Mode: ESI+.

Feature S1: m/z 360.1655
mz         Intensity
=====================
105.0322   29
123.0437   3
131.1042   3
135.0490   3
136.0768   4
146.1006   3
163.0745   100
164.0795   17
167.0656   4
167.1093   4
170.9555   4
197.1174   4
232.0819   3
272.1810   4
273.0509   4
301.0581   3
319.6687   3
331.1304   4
C16H26NO8+; most likely C16H22O8 as [M+NH4]+. No structure assigned. This scan alone may not settle the call. Confidence 0.77. Observed at 1.7 min.
Peak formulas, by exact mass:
- m/z 105.0322 C7H5O+
- m/z 163.0745 C10H11O2+
- m/z 197.1174 C11H17O3+

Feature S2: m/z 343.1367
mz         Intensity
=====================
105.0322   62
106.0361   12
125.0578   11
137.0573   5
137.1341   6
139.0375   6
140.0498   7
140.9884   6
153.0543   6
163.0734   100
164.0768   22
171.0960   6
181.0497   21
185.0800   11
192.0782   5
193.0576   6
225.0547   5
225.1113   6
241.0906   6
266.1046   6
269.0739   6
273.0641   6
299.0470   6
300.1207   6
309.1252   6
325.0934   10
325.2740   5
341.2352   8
Best ion formula, uncertain: C16H23O8+. Another ion of the same compound would help confirm this. Confidence 0.52. Observed at 2.2 min.
Peak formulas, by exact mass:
- m/z 105.0322 C7H5O+
- m/z 125.0578 C7H9O2+
- m/z 137.0573 C8H9O2+
- m/z 139.0375 C7H7O3+
- m/z 153.0543 C8H9O3+
- m/z 163.0734 C10H11O2+
- m/z 181.0497 C9H9O4+
- m/z 185.0800 C9H13O4+
- m/z 225.0547 C14H9O3+
- m/z 225.1113 C12H17O4+
- m/z 241.0906 C8H17O8+

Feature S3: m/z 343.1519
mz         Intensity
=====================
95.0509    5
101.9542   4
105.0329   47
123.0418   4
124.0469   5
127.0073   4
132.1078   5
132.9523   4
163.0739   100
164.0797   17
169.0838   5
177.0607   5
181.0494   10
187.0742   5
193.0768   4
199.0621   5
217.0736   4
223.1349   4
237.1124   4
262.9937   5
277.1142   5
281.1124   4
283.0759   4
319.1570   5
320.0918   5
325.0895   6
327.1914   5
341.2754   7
Tentatively Di(propylene glycol) dibenzoate, CC(COCC(C)OC(=O)c1ccccc1)OC(=O)c1ccccc1 (C20H22O5, [M+H]+). Likely class: Benzene and substituted derivatives. Confidence 0.52. Observed at 2.4 min.
Peak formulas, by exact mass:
- m/z 105.0329 C7H5O+
- m/z 123.0418 C7H7O2+
- m/z 163.0739 C10H11O2+
- m/z 169.0838 C9H13O3+
- m/z 181.0494 C9H9O4+
- m/z 187.0742 C12H11O2+
- m/z 281.1124 C18H17O3+
Chance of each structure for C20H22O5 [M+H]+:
- Di(propylene glycol) dibenzoate, CC(COCC(C)OC(=O)c1ccccc1)OC(=O)c1ccccc1 52%
- 3-(3-benzoyloxypropoxy)propyl benzoate, O=C(OCCCOCCCOC(=O)c1ccccc1)c1ccccc1 9%
- 2-(2-benzoyloxypropoxy)propyl benzoate, CC(COC(=O)c1ccccc1)OCC(C)OC(=O)c1ccccc1 9%
- something else 30%

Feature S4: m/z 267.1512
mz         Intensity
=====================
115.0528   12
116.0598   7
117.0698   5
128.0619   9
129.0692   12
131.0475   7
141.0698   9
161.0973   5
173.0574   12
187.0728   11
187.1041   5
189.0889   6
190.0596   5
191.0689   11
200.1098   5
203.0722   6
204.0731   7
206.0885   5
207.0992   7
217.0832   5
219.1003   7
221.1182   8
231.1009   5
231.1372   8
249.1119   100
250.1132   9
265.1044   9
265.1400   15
Likely metal adduct ion. Confidence 0.63. Observed at 2.6 min.

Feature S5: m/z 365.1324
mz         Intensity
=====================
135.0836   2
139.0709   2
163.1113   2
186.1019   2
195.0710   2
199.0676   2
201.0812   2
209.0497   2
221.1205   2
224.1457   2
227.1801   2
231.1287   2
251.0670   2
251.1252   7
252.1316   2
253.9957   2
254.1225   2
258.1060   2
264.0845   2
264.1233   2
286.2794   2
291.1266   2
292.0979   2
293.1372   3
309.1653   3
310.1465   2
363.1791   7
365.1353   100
Best ion formula, uncertain: C20H22NaO5+. Another ion of the same compound would help confirm this. Observed at 3.3 min.

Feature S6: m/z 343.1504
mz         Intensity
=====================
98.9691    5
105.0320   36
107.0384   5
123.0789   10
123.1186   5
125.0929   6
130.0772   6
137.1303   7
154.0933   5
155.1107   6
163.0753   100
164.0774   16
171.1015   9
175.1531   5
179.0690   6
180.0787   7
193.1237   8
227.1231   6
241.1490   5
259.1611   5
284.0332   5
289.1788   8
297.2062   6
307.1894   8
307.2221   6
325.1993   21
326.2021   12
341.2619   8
Tentatively Di(propylene glycol) dibenzoate, CC(COCC(C)OC(=O)c1ccccc1)OC(=O)c1ccccc1 or a related isomer (C20H22O5, [M+H]+). This scan alone may not settle the call. Confidence 0.56. Observed at 5.3 min.
Peak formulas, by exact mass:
- m/z 105.0320 C7H5O+
- m/z 123.0789 C8H11O+
- m/z 137.1303 C10H17+
- m/z 163.0753 C10H11O2+
- m/z 171.1015 C9H15O3+
- m/z 179.0690 C10H11O3+
Chance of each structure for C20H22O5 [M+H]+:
- Di(propylene glycol) dibenzoate, CC(COCC(C)OC(=O)c1ccccc1)OC(=O)c1ccccc1 33%
- 2-(2-benzoyloxypropoxy)propyl benzoate, CC(COC(=O)c1ccccc1)OCC(C)OC(=O)c1ccccc1 18%
- 3-(3-benzoyloxypropoxy)propyl benzoate, O=C(OCCCOCCCOC(=O)c1ccccc1)c1ccccc1 9%
- something else 40%

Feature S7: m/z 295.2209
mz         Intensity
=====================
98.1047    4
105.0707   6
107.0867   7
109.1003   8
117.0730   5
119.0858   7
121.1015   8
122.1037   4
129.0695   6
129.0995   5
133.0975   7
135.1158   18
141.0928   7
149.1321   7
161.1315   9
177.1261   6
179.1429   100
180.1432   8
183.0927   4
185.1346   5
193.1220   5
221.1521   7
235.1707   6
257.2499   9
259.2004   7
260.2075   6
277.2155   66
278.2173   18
Best ion formula, uncertain: C16H32NaO3+. This scan alone may not settle the call. Much of the strong signal is not assigned to this ion. Observed at 6.0 min.

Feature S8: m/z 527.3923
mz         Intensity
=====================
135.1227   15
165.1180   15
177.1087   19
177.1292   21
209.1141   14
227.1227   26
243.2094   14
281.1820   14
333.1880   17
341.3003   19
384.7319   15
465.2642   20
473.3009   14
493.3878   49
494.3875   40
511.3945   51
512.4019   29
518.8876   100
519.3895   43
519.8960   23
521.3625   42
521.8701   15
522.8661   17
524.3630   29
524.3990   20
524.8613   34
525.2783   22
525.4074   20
Best ion formula, uncertain: C28H56NaO7+. Another ion of the same compound would help confirm this. Much of the strong signal is not assigned to this ion. Observed at 8.3 min.

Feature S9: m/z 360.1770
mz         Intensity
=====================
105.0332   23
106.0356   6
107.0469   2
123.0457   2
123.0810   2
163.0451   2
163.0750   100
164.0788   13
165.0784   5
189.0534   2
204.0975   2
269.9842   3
Likely Di(propylene glycol) dibenzoate, CC(COCC(C)OC(=O)c1ccccc1)OC(=O)c1ccccc1 or a close isomer (C20H22O5, [M+NH4]+). Likely class: Benzene and substituted derivatives. Confidence 0.81. Observed at 9.0 min.
Peak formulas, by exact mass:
- m/z 105.0332 C7H5O+
- m/z 163.0750 C10H11O2+
Chance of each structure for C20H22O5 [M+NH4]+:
- Di(propylene glycol) dibenzoate, CC(COCC(C)OC(=O)c1ccccc1)OC(=O)c1ccccc1 34%
- 2-(2-benzoyloxypropoxy)propyl benzoate, CC(COC(=O)c1ccccc1)OCC(C)OC(=O)c1ccccc1 14%
- 2-(1-benzoyloxypropan-2-yloxy)propyl benzoate, CC(COC(=O)c1ccccc1)OC(C)COC(=O)c1ccccc1 6%
- 3-(3-benzoyloxypropoxy)propyl benzoate, O=C(OCCCOCCCOC(=O)c1ccccc1)c1ccccc1 4%
- something else 42%

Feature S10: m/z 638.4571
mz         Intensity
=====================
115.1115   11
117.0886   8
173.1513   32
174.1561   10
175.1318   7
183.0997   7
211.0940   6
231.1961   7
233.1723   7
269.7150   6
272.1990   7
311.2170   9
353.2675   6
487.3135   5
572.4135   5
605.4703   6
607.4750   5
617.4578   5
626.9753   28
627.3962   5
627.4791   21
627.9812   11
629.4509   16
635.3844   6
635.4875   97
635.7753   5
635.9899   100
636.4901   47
Best ion formula, uncertain: C34H65NNaO8+. Another ion of the same compound would help confirm this. Observed at 9.1 min.

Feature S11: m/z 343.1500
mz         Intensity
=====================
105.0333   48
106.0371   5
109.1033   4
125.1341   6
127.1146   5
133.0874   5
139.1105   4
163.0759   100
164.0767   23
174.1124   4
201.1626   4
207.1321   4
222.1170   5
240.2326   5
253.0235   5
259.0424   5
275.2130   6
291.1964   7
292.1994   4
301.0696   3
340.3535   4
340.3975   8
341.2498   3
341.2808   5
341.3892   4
Tentatively Di(propylene glycol) dibenzoate, CC(COCC(C)OC(=O)c1ccccc1)OC(=O)c1ccccc1 or a related isomer (C20H22O5, [M+H]+). This scan alone may not settle the call. Confidence 0.65. Observed at 9.2 min.
Peak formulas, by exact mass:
- m/z 105.0333 C7H5O+
- m/z 139.1105 C9H15O+
- m/z 163.0759 C10H11O2+
Chance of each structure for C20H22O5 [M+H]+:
- Di(propylene glycol) dibenzoate, CC(COCC(C)OC(=O)c1ccccc1)OC(=O)c1ccccc1 44%
- 2-(2-benzoyloxypropoxy)propyl benzoate, CC(COC(=O)c1ccccc1)OCC(C)OC(=O)c1ccccc1 8%
- 3-(3-benzoyloxypropoxy)propyl benzoate, O=C(OCCCOCCCOC(=O)c1ccccc1)c1ccccc1 7%
- 2-(1-benzoyloxypropan-2-yloxy)propyl benzoate, CC(COC(=O)c1ccccc1)OC(C)COC(=O)c1ccccc1 6%
- something else 35%

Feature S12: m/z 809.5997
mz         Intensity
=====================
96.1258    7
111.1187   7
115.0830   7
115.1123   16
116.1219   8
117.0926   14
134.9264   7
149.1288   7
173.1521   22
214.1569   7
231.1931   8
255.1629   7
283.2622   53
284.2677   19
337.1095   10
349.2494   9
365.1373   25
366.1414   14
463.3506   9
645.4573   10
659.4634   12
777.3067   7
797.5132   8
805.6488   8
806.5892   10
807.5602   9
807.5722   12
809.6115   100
Tentatively the lipid PS 36:0 (C42H82NO10P, [M+NH4]+). This scan alone may not settle the call. Confidence 0.53. Observed at 9.3 min.
Peak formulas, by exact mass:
- m/z 115.1123 C7H15O+
- m/z 149.1288 C6H17N2O2+
- m/z 173.1521 C10H21O2+
- m/z 214.1569 C15H20N+
- m/z 231.1931 C13H27O3+
- m/z 283.2622 C18H35O2+
- m/z 463.3506 C25H52O5P+

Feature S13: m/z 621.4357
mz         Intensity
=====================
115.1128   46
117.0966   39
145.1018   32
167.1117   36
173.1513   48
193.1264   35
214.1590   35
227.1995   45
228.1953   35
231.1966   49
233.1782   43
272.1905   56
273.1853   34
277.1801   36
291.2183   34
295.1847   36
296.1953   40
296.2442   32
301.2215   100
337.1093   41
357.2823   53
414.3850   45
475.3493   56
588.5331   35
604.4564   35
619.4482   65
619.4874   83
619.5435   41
Best ion formula, uncertain: C36H61O8+. This scan alone may not settle the call. Observed at 9.4 min.

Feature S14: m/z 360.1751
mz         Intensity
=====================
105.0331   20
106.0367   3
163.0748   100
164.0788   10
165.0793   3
Likely Di(propylene glycol) dibenzoate, CC(COCC(C)OC(=O)c1ccccc1)OC(=O)c1ccccc1 or a close isomer (C20H22O5, [M+NH4]+). Confidence 0.82. Observed at 9.5 min.
Peak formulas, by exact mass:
- m/z 105.0331 C7H5O+
- m/z 163.0748 C10H11O2+
Chance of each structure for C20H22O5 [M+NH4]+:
- Di(propylene glycol) dibenzoate, CC(COCC(C)OC(=O)c1ccccc1)OC(=O)c1ccccc1 34%
- 2-(2-benzoyloxypropoxy)propyl benzoate, CC(COC(=O)c1ccccc1)OCC(C)OC(=O)c1ccccc1 14%
- 2-(1-benzoyloxypropan-2-yloxy)propyl benzoate, CC(COC(=O)c1ccccc1)OC(C)COC(=O)c1ccccc1 6%
- 3-(3-benzoyloxypropoxy)propyl benzoate, O=C(OCCCOCCCOC(=O)c1ccccc1)c1ccccc1 4%
- something else 42%

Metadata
Sample origin: Homo sapiens
Instrument: maXis
Sample: material: skin swab
Project: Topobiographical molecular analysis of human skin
